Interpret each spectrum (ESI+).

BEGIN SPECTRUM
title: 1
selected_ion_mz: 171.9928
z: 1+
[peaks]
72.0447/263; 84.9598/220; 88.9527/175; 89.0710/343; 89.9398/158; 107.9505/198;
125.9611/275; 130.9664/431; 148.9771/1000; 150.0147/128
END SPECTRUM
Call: Reads as inorganic or metal-containing ion. (p = 0.80). tR 0.8 min.

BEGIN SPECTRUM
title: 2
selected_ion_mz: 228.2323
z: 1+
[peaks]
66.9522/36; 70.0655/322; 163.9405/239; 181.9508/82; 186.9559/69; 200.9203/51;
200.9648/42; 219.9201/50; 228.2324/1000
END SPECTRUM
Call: The ion is C14H30NO+. This scan alone may not settle the call. tR 0.8 min.

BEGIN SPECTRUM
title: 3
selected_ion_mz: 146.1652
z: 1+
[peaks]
58.0657/51 (C3H8N+); 72.0811/1000 (C4H10N+); 75.0920/88 (C3H11N2+); 86.0965/968 (C5H12N+); 112.1121/264; 122.0191/59;
123.9644/239; 124.0154/62; 129.1386/167 (C7H17N2+); 146.1653/133 (C7H20N3+ (precursor))
END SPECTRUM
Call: [M+H]+ of C7H19N3, probably spermidine, NCCCCNCCCN. Class: Organonitrogen compounds. (p = 0.78). tR 0.9 min.
Structure candidates for C7H19N3 [M+H]+, most likely first: spermidine, NCCCCNCCCN: 78%; not listed: 22%

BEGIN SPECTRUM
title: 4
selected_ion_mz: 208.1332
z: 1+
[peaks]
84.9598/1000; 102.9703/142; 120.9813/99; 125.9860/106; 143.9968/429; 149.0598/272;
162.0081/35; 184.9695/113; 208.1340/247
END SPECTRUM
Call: Tentative composition C12H18NO2+. Some main peaks are unassigned, so the spectrum may be mixed. tR 0.9 min.

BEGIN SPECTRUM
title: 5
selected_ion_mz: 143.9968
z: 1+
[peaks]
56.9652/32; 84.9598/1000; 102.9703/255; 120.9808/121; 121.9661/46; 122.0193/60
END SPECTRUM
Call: Reads as inorganic or metal-containing ion. (p = 0.80). tR 0.8 min.

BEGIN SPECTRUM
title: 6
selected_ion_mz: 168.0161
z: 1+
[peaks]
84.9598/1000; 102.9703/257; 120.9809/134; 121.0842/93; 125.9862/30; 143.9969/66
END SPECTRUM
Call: Reads as inorganic or metal-containing ion. (p = 0.80). tR 0.8 min.

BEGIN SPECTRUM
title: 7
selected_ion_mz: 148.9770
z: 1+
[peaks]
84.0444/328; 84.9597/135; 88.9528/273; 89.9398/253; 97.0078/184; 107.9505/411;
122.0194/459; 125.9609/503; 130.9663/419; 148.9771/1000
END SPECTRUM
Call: Probably not a sample metabolite as such: iron adduct ion, FeC2H7NO3+. (p = 0.97). tR 0.7 min.

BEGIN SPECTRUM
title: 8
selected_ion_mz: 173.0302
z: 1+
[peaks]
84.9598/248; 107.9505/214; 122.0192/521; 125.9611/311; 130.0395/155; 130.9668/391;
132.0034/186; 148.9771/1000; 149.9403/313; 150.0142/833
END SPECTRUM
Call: Reads as inorganic or metal-containing ion. (p = 0.80). tR 0.9 min.

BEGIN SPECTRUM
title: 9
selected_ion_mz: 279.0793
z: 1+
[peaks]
80.9480/62; 86.0064/188 (C3H4NS+); 132.0113/718 (C4H6NO2S+); 134.0606/161 (C8H8NO+); 146.0275/47 (C5H8NO2S+); 148.0756/1000 (C9H10NO+);
185.8691/50; 190.0320/304 (C10H8NOS+); 192.0488/59; 256.9077/51
END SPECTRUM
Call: [M+H]+ of C13H14N2O3S; best candidate, uncertain: O=C(O)C1CSC(Cc2c[nH]c3ccc(O)cc23)N1. (p = 0.63). tR 0.9 min.
Structure candidates for C13H14N2O3S [M+H]+, most likely first: O=C(O)C1CSC(Cc2c[nH]c3ccc(O)cc23)N1: 63%; not listed: 37%

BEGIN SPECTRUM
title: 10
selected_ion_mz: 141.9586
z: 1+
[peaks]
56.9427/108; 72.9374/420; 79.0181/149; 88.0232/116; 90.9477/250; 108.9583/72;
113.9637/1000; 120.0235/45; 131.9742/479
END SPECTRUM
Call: Reads as inorganic or metal-containing ion. (p = 0.80). tR 0.9 min.

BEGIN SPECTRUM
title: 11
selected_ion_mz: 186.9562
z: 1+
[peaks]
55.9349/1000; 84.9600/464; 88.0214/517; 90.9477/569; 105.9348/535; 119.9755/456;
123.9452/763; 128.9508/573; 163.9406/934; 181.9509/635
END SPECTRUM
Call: Reads as inorganic or metal-containing ion. (p = 0.80). tR 1.0 min.

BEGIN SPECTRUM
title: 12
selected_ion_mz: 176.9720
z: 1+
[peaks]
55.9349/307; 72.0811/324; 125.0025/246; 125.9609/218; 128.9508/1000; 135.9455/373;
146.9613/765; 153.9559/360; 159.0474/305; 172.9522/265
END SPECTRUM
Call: Reads as inorganic or metal-containing ion. (p = 0.80). tR 0.8 min.

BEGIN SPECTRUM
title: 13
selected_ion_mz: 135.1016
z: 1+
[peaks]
51.0530/35; 55.9351/42; 56.0389/43; 73.0650/1000 (C4H9O+); 84.9598/180; 88.0216/52;
89.0599/82 (C4H9O2+); 107.0496/65; 118.0656/57
END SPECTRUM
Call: [M+H]+ of C6H14O3, probably 2-(2-Ethoxyethoxy)ethanol, CCOCCOCCO. Class: Organooxygen compounds. (p = 0.78). tR 0.7 min.
Structure candidates for C6H14O3 [M+H]+, most likely first: 2-(2-Ethoxyethoxy)ethanol, CCOCCOCCO: 78%; not listed: 22%

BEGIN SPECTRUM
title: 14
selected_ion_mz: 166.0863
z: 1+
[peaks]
84.9598/631; 102.9703/156; 103.0542/35; 120.0808/1000 (C8H10N+); 120.9808/74; 121.0842/43;
131.0493/30; 143.9969/38; 166.0862/30 (C9H12NO2+ (precursor))
END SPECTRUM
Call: [M+H]+ of C9H11NO2; best candidate, uncertain: Phenylalanine, NC(Cc1ccccc1)C(=O)O. (p = 0.62). tR 0.7 min.
Structure candidates for C9H11NO2 [M+H]+, most likely first: Phenylalanine, NC(Cc1ccccc1)C(=O)O: 62%; not listed: 38%

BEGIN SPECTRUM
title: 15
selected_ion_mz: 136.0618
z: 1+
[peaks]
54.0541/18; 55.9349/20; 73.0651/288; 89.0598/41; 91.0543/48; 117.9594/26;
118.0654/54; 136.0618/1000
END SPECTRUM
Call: Tentative composition C5H6N5+. This scan alone may not settle the call. tR 0.7 min.
